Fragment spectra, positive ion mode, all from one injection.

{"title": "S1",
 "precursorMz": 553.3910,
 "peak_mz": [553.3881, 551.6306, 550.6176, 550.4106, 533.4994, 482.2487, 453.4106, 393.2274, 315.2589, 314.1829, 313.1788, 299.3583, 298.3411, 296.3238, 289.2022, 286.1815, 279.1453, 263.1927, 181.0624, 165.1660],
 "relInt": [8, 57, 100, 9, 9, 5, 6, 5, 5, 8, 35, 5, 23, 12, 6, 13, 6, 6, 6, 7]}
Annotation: Best ion formula, uncertain: C30H58NaO5S+. A better scan would help confirm this. Some main peaks are unassigned, so the spectrum may be mixed. tR 467 s.

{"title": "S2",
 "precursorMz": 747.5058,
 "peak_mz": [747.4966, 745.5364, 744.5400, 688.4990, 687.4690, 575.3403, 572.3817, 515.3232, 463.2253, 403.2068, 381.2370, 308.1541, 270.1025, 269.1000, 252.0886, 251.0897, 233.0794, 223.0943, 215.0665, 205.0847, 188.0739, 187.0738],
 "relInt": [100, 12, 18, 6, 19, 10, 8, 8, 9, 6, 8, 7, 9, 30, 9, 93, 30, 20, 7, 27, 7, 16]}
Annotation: Best ion formula, uncertain: C43H71O10+. A better scan would help confirm this. (p = 0.70). tR 469 s.
Peak assignments: m/z 187.0738 C12H11O2+ | m/z 205.0847 C12H13O3+ | m/z 223.0943 C12H15O4+ | m/z 233.0794 C13H13O4+ | m/z 251.0897 C13H15O5+ | m/z 269.1000 C13H17O6+ | m/z 515.3232 C27H47O9+ | m/z 747.4966 C43H71O10+ (precursor)

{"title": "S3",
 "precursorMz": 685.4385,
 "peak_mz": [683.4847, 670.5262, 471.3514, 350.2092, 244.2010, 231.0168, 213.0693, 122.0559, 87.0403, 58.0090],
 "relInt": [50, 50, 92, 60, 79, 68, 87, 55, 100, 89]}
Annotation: The ion is C42H63NaO4P+. This ion alone may not settle the call. tR 469 s.

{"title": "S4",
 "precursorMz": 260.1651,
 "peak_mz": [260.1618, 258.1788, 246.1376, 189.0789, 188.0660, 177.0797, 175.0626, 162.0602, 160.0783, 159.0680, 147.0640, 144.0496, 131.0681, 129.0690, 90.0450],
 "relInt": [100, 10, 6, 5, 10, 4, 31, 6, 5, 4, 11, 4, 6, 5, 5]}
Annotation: Likely 2-heptyl-3-hydroxy-4(1H)-Quinolone, CCCCCCCc1nc2ccccc2c(O)c1O or a close isomer (C16H21NO2, [M+H]+). tR 471 s.

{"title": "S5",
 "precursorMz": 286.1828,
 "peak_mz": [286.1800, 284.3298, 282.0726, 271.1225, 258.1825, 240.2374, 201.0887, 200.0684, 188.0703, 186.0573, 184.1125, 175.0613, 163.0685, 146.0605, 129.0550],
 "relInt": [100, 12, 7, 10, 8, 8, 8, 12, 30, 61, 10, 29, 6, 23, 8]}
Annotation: Ion C18H24NO2+, likely [M+H]+ of C18H23NO2; structure open. Likely class: Quinolines and derivatives. (p = 0.93). tR 473 s.
Candidates for C18H23NO2 [M+H]+, with the chance of each: 1-hydroxy-2-(non-1-en-1-yl)quinolin-4-one, CCCCCCCC=Cc1cc(=O)c2ccccc2n1O 0.25 | CCCCCCCC=Cc1[nH]c2ccccc2c(=O)c1O (in silico) 0.09 | none of these 0.66
Peak assignments: m/z 146.0605 C9H8NO+ | m/z 184.1125 C13H14N+ | m/z 188.0703 C11H10NO2+ (loss of C7H14) | m/z 200.0684 C12H10NO2+ (loss of C6H14) | m/z 201.0887 C13H13O2+ (loss of C5H11N) | m/z 258.1825 C17H24NO+ (loss of CO) | m/z 286.1800 C18H24NO2+ (precursor)

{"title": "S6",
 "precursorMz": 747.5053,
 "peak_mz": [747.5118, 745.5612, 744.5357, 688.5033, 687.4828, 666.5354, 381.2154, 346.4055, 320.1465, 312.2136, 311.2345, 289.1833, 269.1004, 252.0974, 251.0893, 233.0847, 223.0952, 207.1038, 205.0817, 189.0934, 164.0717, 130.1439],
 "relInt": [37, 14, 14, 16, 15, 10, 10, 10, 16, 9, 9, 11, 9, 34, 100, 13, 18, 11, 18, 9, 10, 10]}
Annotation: Best ion formula, uncertain: C43H71O10+. A better scan would help confirm this. (p = 0.81). tR 478 s.
Peak assignments: m/z 207.1038 C12H15O3+ | m/z 223.0952 C12H15O4+ | m/z 251.0893 C13H15O5+ | m/z 269.1004 C13H17O6+ | m/z 311.2345 C22H31O+ | m/z 381.2154 C17H33O9+ | m/z 687.4828 C41H67O8+ (loss of C2H4O2) | m/z 747.5118 C43H71O10+ (precursor)

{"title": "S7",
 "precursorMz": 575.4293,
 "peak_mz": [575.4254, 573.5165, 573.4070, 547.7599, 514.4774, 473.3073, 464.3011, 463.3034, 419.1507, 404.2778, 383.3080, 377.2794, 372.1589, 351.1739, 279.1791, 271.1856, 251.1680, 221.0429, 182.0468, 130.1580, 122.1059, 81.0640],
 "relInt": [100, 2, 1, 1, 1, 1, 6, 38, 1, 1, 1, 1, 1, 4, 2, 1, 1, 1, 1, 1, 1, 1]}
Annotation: Ion C33H60NaO6+, likely [M+Na]+ of C33H60O6; structure open. (p = 0.73). tR 485 s.
Candidates for C33H60O6 [M+Na]+, with the chance of each: tris(2-ethylhexyl) cyclohexane-1,2,4-tricarboxylate, CCCCC(CC)COC(=O)C1CCC(C(=O)OCC(CC)CCCC)C(C(=O)OCC(CC)CCCC)C1 0.30 | tris(2-ethylhexyl) cyclohexane-1,3,5-tricarboxylate, CCCCC(CC)COC(=O)C1CC(C(=O)OCC(CC)CCCC)CC(C(=O)OCC(CC)CCCC)C1 0.10 | tris(2-ethylhexyl) cyclohexane-1,2,3-tricarboxylate, CCCCC(CC)COC(=O)C1CCCC(C(=O)OCC(CC)CCCC)C1C(=O)OCC(CC)CCCC 0.04 | tris(6-methylheptyl) cyclohexane-1,2,4-tricarboxylate, CC(C)CCCCCOC(=O)C1CCC(C(=O)OCCCCCC(C)C)C(C(=O)OCCCCCC(C)C)C1 0.03 | none of these 0.53
Peak assignments: m/z 279.1791 C13H27O6+ | m/z 351.1739 C17H28NaO6+ | m/z 463.3034 C25H44NaO6+ | m/z 575.4254 C33H60NaO6+ (precursor)

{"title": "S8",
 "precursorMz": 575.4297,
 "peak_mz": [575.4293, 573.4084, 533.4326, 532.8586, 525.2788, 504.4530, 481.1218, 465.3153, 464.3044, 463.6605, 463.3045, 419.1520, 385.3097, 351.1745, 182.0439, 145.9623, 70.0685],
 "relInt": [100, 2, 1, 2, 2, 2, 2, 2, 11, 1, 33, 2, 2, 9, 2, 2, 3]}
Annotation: Ion C33H60NaO6+, likely [M+Na]+ of C33H60O6; structure open. (p = 0.75). tR 489 s.
Candidates for C33H60O6 [M+Na]+, with the chance of each: tris(2-ethylhexyl) cyclohexane-1,2,4-tricarboxylate, CCCCC(CC)COC(=O)C1CCC(C(=O)OCC(CC)CCCC)C(C(=O)OCC(CC)CCCC)C1 0.30 | tris(2-ethylhexyl) cyclohexane-1,3,5-tricarboxylate, CCCCC(CC)COC(=O)C1CC(C(=O)OCC(CC)CCCC)CC(C(=O)OCC(CC)CCCC)C1 0.10 | tris(2-ethylhexyl) cyclohexane-1,2,3-tricarboxylate, CCCCC(CC)COC(=O)C1CCCC(C(=O)OCC(CC)CCCC)C1C(=O)OCC(CC)CCCC 0.04 | tris(6-methylheptyl) cyclohexane-1,2,4-tricarboxylate, CC(C)CCCCCOC(=O)C1CCC(C(=O)OCCCCCC(C)C)C(C(=O)OCCCCCC(C)C)C1 0.03 | none of these 0.53
Peak assignments: m/z 351.1745 C17H28NaO6+ | m/z 385.3097 C24H42NaO2+ | m/z 463.3045 C25H44NaO6+ | m/z 465.3153 C25H46NaO6+ | m/z 575.4293 C33H60NaO6+ (precursor)

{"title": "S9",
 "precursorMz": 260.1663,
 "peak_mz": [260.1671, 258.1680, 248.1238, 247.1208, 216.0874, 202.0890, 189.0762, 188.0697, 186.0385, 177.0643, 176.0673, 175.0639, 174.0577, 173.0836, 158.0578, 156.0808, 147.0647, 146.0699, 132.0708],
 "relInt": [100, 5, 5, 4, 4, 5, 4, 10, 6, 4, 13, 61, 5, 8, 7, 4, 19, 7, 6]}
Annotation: [M+H]+ of C16H21NO2; best candidate, uncertain: 2-heptyl-3-hydroxy-4(1H)-Quinolone, CCCCCCCc1nc2ccccc2c(O)c1O. (p = 0.67). tR 494 s.
Candidates for C16H21NO2 [M+H]+, with the chance of each: 2-heptyl-3-hydroxy-4(1H)-Quinolone, CCCCCCCc1nc2ccccc2c(O)c1O 0.67 | none of these 0.33
Peak assignments: m/z 156.0808 C11H10N+ | m/z 188.0697 C11H10NO2+ (loss of C5H12) | m/z 260.1671 C16H22NO2+ (precursor)

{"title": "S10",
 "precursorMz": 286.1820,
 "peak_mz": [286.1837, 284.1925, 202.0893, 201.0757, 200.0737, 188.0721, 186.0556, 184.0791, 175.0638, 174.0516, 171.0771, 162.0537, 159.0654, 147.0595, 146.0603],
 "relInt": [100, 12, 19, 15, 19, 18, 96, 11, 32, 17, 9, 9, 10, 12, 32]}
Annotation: Reads as calcium adduct ion (CaC15H29NNa+). (p = 0.79). tR 496 s.

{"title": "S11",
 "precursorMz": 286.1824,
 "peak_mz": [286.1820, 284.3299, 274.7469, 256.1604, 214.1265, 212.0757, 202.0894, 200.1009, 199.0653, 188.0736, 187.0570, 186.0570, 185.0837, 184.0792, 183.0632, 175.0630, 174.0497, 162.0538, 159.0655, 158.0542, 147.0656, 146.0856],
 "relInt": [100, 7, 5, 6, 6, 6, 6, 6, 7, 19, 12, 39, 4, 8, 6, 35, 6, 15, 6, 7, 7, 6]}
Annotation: Best ion formula, uncertain: C18H24NO2+. A better scan would help confirm this. tR 506 s.

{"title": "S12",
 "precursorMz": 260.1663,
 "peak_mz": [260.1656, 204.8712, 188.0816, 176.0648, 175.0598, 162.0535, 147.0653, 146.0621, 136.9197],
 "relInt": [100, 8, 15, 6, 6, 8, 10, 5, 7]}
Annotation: Likely 2-heptyl-3-hydroxy-4(1H)-Quinolone, CCCCCCCc1nc2ccccc2c(O)c1O (C16H21NO2, [M+H]+). tR 517 s.

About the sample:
Species: Pseudomonas aeruginosa
Acquired on: microTOF LC
Extract: ethyl acetate/methanol
Strain: PA14
Genotype: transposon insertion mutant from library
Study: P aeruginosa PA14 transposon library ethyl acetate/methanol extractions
